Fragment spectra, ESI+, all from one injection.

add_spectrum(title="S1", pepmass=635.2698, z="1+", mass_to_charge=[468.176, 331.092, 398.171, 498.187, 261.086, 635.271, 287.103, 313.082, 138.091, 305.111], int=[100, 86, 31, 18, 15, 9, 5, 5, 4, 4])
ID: Tentative composition C33H39N4O9+. This scan alone may not settle the call. Confidence 0.70. Retention time: 313 s.
Assigned peaks: 635.271: C33H39N4O9+ precursor; 498.187: C25H28N3O8+ (loss of C8H11NO); 468.176: C24H26N3O7+ (loss of C9H13NO2); 398.171: C21H24N3O5+; 331.092: C16H15N2O6+; 313.082: C16H13N2O5+; 287.103: C15H15N2O4+; 261.086: C13H13N2O4+

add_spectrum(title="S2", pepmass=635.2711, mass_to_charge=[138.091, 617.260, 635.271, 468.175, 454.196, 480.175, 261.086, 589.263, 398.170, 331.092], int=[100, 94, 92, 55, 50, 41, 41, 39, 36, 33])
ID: Ion C33H39N4O9+, likely [M+H]+ of C33H38N4O9; structure open. Confidence 0.73. Retention time: 305 s.
Assigned peaks: 635.271: C33H39N4O9+ precursor; 617.260: C33H37N4O8+ (loss of H2O); 480.175: C25H26N3O7+ (loss of C8H13NO2); 468.175: C24H26N3O7+ (loss of C9H13NO2); 454.196: C24H28N3O6+ (loss of C9H11NO3); 398.170: C21H24N3O5+; 331.092: C16H15N2O6+; 261.086: C10H15NO7+•; 138.091: C8H12NO+

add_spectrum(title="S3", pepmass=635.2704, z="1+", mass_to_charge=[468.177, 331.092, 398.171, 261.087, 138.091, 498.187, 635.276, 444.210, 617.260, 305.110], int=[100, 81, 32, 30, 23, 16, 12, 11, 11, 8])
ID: Tentative composition C33H39N4O9+. This scan alone may not settle the call. Confidence 0.72. Retention time: 314 s.
Assigned peaks: 635.276: C33H39N4O9+ precursor; 617.260: C33H37N4O8+ (loss of H2O); 498.187: C25H28N3O8+ (loss of C8H11NO); 468.177: C24H26N3O7+ (loss of C9H13NO2); 398.171: C21H24N3O5+; 331.092: C16H15N2O6+; 305.110: C10H17N4O7+; 261.087: C13H13N2O4+; 138.091: C8H12NO+

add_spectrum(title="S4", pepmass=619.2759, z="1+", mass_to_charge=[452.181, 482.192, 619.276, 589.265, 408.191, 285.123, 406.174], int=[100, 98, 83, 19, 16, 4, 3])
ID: Ion C33H39N4O8+, likely [M+H]+ of C33H38N4O8; structure open. Confidence 0.75. Retention time: 313 s.
Assigned peaks: 619.276: C33H39N4O8+ precursor; 589.265: C32H37N4O7+ (loss of CH2O); 482.192: C25H28N3O7+ (loss of C8H11NO); 452.181: C24H26N3O6+ (loss of C9H13NO2); 408.191: C23H26N3O4+

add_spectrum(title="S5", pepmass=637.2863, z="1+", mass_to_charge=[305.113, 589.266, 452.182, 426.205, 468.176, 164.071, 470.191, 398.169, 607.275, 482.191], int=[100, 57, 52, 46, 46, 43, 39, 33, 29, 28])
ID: Tentative composition C33H41N4O9+. This scan alone may not settle the call. Confidence 0.75. Retention time: 306 s.
Assigned peaks: 607.275: C32H39N4O8+ (loss of CH2O); 589.266: C32H37N4O7+ (loss of CH4O2); 482.191: C25H28N3O7+ (loss of C8H13NO2); 470.191: C24H28N3O7+ (loss of C9H13NO2); 468.176: C24H26N3O7+ (loss of C9H15NO2); 452.182: C24H26N3O6+ (loss of C9H15NO3); 305.113: C15H17N2O5+; 164.071: C9H10NO2+

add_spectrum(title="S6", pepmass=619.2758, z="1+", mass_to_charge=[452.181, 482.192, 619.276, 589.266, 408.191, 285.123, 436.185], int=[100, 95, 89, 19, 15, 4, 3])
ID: Ion C33H39N4O8+, likely [M+H]+ of C33H38N4O8; structure open. Confidence 0.75. Retention time: 314 s.
Assigned peaks: 619.276: C33H39N4O8+ precursor; 589.266: C32H37N4O7+ (loss of CH2O); 482.192: C25H28N3O7+ (loss of C8H11NO); 452.181: C24H26N3O6+ (loss of C9H13NO2); 408.191: C23H26N3O4+

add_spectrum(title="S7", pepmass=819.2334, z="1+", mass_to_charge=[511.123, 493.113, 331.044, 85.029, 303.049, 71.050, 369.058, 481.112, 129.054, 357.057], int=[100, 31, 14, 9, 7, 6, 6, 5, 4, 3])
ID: Small ions: 85.029 C4H5O2+, 71.050 C4H7O+. Formula: undetermined. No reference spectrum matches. Retention time: 307 s.

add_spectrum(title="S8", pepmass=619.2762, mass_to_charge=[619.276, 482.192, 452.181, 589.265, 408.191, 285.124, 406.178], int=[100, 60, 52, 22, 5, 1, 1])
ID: Ion C33H39N4O8+, likely [M+H]+ of C33H38N4O8; structure open. Confidence 0.75. Retention time: 311 s.
Assigned peaks: 619.276: C33H39N4O8+ precursor; 589.265: C32H37N4O7+ (loss of CH2O); 482.192: C25H28N3O7+ (loss of C8H11NO); 452.181: C24H26N3O6+ (loss of C9H13NO2); 408.191: C23H26N3O4+

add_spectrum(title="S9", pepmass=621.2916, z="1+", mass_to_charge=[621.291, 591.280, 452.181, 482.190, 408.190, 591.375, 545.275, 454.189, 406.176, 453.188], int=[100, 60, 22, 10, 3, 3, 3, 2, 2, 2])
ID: Ion C32H45O12+, likely [M+H]+ of C32H44O12; structure open. This scan alone may not settle the call. Confidence 0.87. Retention time: 311 s.
Assigned peaks: 621.291: C32H45O12+ precursor; 591.280: C31H43O11+ (loss of CH2O); 545.275: C30H41O9+ (loss of C2H4O3)
Structure candidates for C32H44O12 [M+H]+, most likely first: 0.08 Lanceotoxin A, CC(=O)OC12CCC3C(CCC4(C)C(c5ccc(=O)oc5)CCC34O)C1(C=O)CCC(OC(=O)C(O)C(O)C(O)C(C)O)C2; 0.05 CC(=O)OC1C(O)C(CO)OC(OC2CCC3(C=O)C4CCC5(C)C(c6ccc(=O)oc6)CCC5(O)C4CCC3(O)C2)C1O (in silico); 0.87 other

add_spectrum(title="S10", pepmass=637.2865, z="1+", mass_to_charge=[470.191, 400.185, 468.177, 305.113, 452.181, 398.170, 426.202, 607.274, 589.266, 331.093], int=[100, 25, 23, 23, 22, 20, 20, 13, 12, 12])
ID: Tentative composition C33H41N4O9+. This scan alone may not settle the call. Confidence 0.68. Retention time: 309 s.
Assigned peaks: 607.274: C32H39N4O8+ (loss of CH2O); 589.266: C32H37N4O7+ (loss of CH4O2); 470.191: C24H28N3O7+ (loss of C9H13NO2); 468.177: C24H26N3O7+ (loss of C9H15NO2); 452.181: C24H26N3O6+ (loss of C9H15NO3); 426.202: C23H28N3O5+; 400.185: C21H26N3O5+; 398.170: C21H24N3O5+; 331.093: C16H15N2O6+; 305.113: C15H17N2O5+

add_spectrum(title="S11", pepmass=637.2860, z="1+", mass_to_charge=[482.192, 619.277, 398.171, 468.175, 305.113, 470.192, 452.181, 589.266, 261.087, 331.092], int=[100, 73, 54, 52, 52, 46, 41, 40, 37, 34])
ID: Tentative composition C33H41N4O9+. Confidence 0.56. Retention time: 308 s.
Assigned peaks: 619.277: C33H39N4O8+ (loss of H2O); 589.266: C32H37N4O7+ (loss of CH4O2); 482.192: C25H28N3O7+ (loss of C8H13NO2); 470.192: C24H28N3O7+ (loss of C9H13NO2); 468.175: C24H26N3O7+ (loss of C9H15NO2); 452.181: C24H26N3O6+ (loss of C9H15NO3); 398.171: C21H24N3O5+; 331.092: C16H15N2O6+; 305.113: C15H17N2O5+; 261.087: C13H13N2O4+

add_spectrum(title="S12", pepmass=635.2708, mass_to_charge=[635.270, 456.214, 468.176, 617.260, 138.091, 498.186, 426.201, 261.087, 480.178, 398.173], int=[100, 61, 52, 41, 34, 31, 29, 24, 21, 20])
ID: Ion C33H39N4O9+, likely [M+H]+ of C33H38N4O9; structure open. Confidence 0.73. Retention time: 306 s.
Assigned peaks: 635.270: C33H39N4O9+ precursor; 617.260: C33H37N4O8+ (loss of H2O); 498.186: C25H28N3O8+ (loss of C8H11NO); 480.178: C25H26N3O7+ (loss of C8H13NO2); 468.176: C24H26N3O7+ (loss of C9H13NO2); 456.214: C24H30N3O6+ (loss of C9H9NO3); 426.201: C23H28N3O5+; 261.087: C13H13N2O4+; 138.091: C8H12NO+

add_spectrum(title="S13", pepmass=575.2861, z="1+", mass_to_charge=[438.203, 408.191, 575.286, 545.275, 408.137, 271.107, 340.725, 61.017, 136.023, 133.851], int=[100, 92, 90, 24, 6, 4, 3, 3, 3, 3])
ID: Tentative composition C32H39N4O6+. Confidence 0.63. Retention time: 305 s.
Assigned peaks: 575.286: C32H39N4O6+ precursor; 545.275: C31H37N4O5+ (loss of CH2O); 438.203: C24H28N3O5+ (loss of C8H11NO); 408.191: C23H26N3O4+ (loss of C9H13NO2)

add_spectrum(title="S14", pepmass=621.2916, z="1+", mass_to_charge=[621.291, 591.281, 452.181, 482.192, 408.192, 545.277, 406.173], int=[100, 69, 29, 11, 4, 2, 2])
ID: Ion C32H45O12+, likely [M+H]+ of C32H44O12; structure open. This scan alone may not settle the call. Confidence 0.86. Retention time: 310 s.
Assigned peaks: 621.291: C32H45O12+ precursor; 591.281: C31H43O11+ (loss of CH2O)
Structure candidates for C32H44O12 [M+H]+, most likely first: 0.08 Lanceotoxin A, CC(=O)OC12CCC3C(CCC4(C)C(c5ccc(=O)oc5)CCC34O)C1(C=O)CCC(OC(=O)C(O)C(O)C(O)C(C)O)C2; 0.05 CC(=O)OC1C(O)C(CO)OC(OC2CCC3(C=O)C4CCC5(C)C(c6ccc(=O)oc6)CCC5(O)C4CCC3(O)C2)C1O (in silico); 0.87 other

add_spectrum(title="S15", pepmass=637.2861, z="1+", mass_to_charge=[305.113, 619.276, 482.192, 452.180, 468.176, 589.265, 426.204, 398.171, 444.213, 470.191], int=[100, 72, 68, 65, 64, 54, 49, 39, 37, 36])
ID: Tentative composition C33H41N4O9+. This scan alone may not settle the call. Confidence 0.57. Retention time: 304 s.
Assigned peaks: 619.276: C33H39N4O8+ (loss of H2O); 589.265: C32H37N4O7+ (loss of CH4O2); 482.192: C25H28N3O7+ (loss of C8H13NO2); 470.191: C24H28N3O7+ (loss of C9H13NO2); 468.176: C24H26N3O7+ (loss of C9H15NO2); 452.180: C24H26N3O6+ (loss of C9H15NO3); 444.213: C23H30N3O6+ (loss of C10H11NO3); 426.204: C23H28N3O5+; 398.171: C21H24N3O5+; 305.113: C15H17N2O5+

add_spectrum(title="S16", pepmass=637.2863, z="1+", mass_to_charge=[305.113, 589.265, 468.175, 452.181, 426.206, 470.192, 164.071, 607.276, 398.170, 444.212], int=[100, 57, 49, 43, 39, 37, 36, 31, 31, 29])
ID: Ion C33H41N4O9+, likely [M+H]+ of C33H40N4O9; structure open. This scan alone may not settle the call. Confidence 0.70. Retention time: 305 s.
Assigned peaks: 607.276: C32H39N4O8+ (loss of CH2O); 589.265: C32H37N4O7+ (loss of CH4O2); 470.192: C24H28N3O7+ (loss of C9H13NO2); 468.175: C24H26N3O7+ (loss of C9H15NO2); 452.181: C24H26N3O6+ (loss of C9H15NO3); 444.212: C23H30N3O6+ (loss of C10H11NO3); 426.206: C28H28NO3+; 398.170: C21H24N3O5+; 305.113: C15H17N2O5+; 164.071: C9H10NO2+

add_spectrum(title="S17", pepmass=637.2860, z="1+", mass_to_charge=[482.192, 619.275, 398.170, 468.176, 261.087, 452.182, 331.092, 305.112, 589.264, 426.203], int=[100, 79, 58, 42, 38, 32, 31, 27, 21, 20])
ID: Tentative composition C33H41N4O9+. Confidence 0.56. Retention time: 307 s.
Assigned peaks: 619.275: C33H39N4O8+ (loss of H2O); 589.264: C32H37N4O7+ (loss of CH4O2); 482.192: C25H28N3O7+ (loss of C8H13NO2); 468.176: C24H26N3O7+ (loss of C9H15NO2); 452.182: C24H26N3O6+ (loss of C9H15NO3); 426.203: C23H28N3O5+; 398.170: C21H24N3O5+; 331.092: C16H15N2O6+; 305.112: C15H17N2O5+; 261.087: C13H13N2O4+

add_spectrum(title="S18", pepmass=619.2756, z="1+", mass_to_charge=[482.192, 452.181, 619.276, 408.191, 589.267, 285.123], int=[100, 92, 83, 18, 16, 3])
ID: Ion C33H39N4O8+, likely [M+H]+ of C33H38N4O8; structure open. Confidence 0.75. Retention time: 313 s.
Assigned peaks: 619.276: C33H39N4O8+ precursor; 589.267: C32H37N4O7+ (loss of CH2O); 482.192: C25H28N3O7+ (loss of C8H11NO); 452.181: C24H26N3O6+ (loss of C9H13NO2); 408.191: C23H26N3O4+

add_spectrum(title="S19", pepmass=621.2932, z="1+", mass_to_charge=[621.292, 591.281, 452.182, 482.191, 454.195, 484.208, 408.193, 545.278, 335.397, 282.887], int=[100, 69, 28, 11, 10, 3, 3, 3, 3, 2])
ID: Tentative composition C32H45O12+. This scan alone may not settle the call. Confidence 0.54. Retention time: 304 s.
Assigned peaks: 621.292: C32H45O12+ precursor; 591.281: C31H43O11+ (loss of CH2O)

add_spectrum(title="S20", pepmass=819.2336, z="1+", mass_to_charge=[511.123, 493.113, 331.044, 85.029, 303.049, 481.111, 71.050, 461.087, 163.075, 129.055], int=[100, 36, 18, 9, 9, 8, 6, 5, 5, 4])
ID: Small ions: 85.029 C4H5O2+, 71.050 C4H7O+. Formula: undetermined. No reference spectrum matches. Retention time: 306 s.

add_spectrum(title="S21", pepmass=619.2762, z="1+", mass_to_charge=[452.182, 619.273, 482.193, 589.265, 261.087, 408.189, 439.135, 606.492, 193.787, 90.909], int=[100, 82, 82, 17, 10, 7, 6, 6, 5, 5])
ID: Ion C33H39N4O8+, likely [M+H]+ of C33H38N4O8; structure open. Confidence 0.74. Retention time: 315 s.
Assigned peaks: 619.273: C33H39N4O8+ precursor; 589.265: C32H37N4O7+ (loss of CH2O); 482.193: C25H28N3O7+ (loss of C8H11NO); 452.182: C24H26N3O6+ (loss of C9H13NO2); 261.087: C13H13N2O4+

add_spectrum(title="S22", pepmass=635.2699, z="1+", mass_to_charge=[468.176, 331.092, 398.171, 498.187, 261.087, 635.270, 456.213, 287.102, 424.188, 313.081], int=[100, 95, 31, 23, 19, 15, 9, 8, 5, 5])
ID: Tentative composition C33H39N4O9+. This scan alone may not settle the call. Confidence 0.71. Retention time: 312 s.
Assigned peaks: 635.270: C33H39N4O9+ precursor; 498.187: C25H28N3O8+ (loss of C8H11NO); 468.176: C24H26N3O7+ (loss of C9H13NO2); 456.213: C24H30N3O6+ (loss of C9H9NO3); 424.188: C23H26N3O5+; 398.171: C21H24N3O5+; 331.092: C16H15N2O6+; 313.081: C16H13N2O5+; 287.102: C15H15N2O4+; 261.087: C13H13N2O4+

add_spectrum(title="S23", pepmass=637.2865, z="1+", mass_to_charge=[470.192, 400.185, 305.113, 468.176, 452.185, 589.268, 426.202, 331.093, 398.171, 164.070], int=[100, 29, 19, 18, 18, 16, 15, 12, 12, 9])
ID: Ion C33H41N4O9+, likely [M+H]+ of C33H40N4O9; structure open. This scan alone may not settle the call. Confidence 0.71. Retention time: 310 s.
Assigned peaks: 589.268: C32H37N4O7+ (loss of CH4O2); 470.192: C24H28N3O7+ (loss of C9H13NO2); 468.176: C24H26N3O7+ (loss of C9H15NO2); 452.185: C26H28O7+•; 426.202: C23H28N3O5+; 400.185: C21H26N3O5+; 398.171: C21H24N3O5+; 331.093: C16H15N2O6+; 305.113: C15H17N2O5+; 164.070: C9H10NO2+

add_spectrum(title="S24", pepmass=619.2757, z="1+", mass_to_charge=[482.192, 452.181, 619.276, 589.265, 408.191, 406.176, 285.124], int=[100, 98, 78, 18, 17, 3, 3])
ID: Ion C33H39N4O8+, likely [M+H]+ of C33H38N4O8; structure open. Confidence 0.75. Retention time: 306 s.
Assigned peaks: 619.276: C33H39N4O8+ precursor; 589.265: C32H37N4O7+ (loss of CH2O); 482.192: C25H28N3O7+ (loss of C8H11NO); 452.181: C24H26N3O6+ (loss of C9H13NO2); 408.191: C23H26N3O4+

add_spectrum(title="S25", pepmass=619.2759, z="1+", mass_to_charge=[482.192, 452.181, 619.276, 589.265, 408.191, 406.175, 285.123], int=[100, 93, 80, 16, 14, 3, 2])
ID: Ion C33H39N4O8+, likely [M+H]+ of C33H38N4O8; structure open. Confidence 0.75. Retention time: 307 s.
Assigned peaks: 619.276: C33H39N4O8+ precursor; 589.265: C32H37N4O7+ (loss of CH2O); 482.192: C25H28N3O7+ (loss of C8H11NO); 452.181: C24H26N3O6+ (loss of C9H13NO2); 408.191: C23H26N3O4+

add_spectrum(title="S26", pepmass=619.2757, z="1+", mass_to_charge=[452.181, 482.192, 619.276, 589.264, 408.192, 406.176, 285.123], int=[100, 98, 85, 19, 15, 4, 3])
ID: Ion C33H39N4O8+, likely [M+H]+ of C33H38N4O8; structure open. Confidence 0.75. Retention time: 308 s.
Assigned peaks: 619.276: C33H39N4O8+ precursor; 589.264: C32H37N4O7+ (loss of CH2O); 482.192: C25H28N3O7+ (loss of C8H11NO); 452.181: C24H26N3O6+ (loss of C9H13NO2); 408.192: C23H26N3O4+

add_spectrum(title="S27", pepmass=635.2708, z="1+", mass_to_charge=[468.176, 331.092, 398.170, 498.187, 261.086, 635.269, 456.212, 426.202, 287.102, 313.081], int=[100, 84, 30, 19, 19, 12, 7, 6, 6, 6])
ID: Tentative composition C33H39N4O9+. This scan alone may not settle the call. Confidence 0.72. Retention time: 312 s.
Assigned peaks: 635.269: C33H39N4O9+ precursor; 498.187: C25H28N3O8+ (loss of C8H11NO); 468.176: C24H26N3O7+ (loss of C9H13NO2); 456.212: C24H30N3O6+ (loss of C9H9NO3); 426.202: C23H28N3O5+; 398.170: C21H24N3O5+; 331.092: C16H15N2O6+; 313.081: C16H13N2O5+; 287.102: C15H15N2O4+; 261.086: C13H13N2O4+

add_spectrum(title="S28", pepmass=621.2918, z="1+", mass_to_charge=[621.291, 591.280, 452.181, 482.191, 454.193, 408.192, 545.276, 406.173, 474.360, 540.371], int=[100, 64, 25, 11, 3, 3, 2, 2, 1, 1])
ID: Ion C32H45O12+, likely [M+H]+ of C32H44O12; structure open. This scan alone may not settle the call. Confidence 0.84. Retention time: 305 s.
Assigned peaks: 621.291: C32H45O12+ precursor; 591.280: C31H43O11+ (loss of CH2O)
Structure candidates for C32H44O12 [M+H]+, most likely first: 0.07 Lanceotoxin A, CC(=O)OC12CCC3C(CCC4(C)C(c5ccc(=O)oc5)CCC34O)C1(C=O)CCC(OC(=O)C(O)C(O)C(O)C(C)O)C2; 0.04 CC(=O)OC1C(O)C(CO)OC(OC2CCC3(C=O)C4CCC5(C)C(c6ccc(=O)oc6)CCC5(O)C4CCC3(O)C2)C1O (in silico); 0.89 other

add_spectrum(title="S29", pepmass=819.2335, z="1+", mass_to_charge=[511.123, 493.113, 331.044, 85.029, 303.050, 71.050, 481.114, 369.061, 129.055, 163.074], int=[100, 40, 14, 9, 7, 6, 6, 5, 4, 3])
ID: Small ions: 85.029 C4H5O2+, 71.050 C4H7O+. Formula: undetermined. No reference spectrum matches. Retention time: 307 s.

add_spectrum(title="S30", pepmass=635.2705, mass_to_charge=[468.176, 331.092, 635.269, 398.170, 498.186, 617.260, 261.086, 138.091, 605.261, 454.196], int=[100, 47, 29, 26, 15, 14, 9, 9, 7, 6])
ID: Tentative composition C33H39N4O9+. This scan alone may not settle the call. Confidence 0.71. Retention time: 311 s.
Assigned peaks: 635.269: C33H39N4O9+ precursor; 617.260: C33H37N4O8+ (loss of H2O); 605.261: C32H37N4O8+ (loss of CH2O); 498.186: C25H28N3O8+ (loss of C8H11NO); 468.176: C24H26N3O7+ (loss of C9H13NO2); 398.170: C21H24N3O5+; 331.092: C16H15N2O6+; 261.086: C13H13N2O4+; 138.091: C8H12NO+

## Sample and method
Species: Ginkgo biloba
MS platform: Orbitrap Fusion
This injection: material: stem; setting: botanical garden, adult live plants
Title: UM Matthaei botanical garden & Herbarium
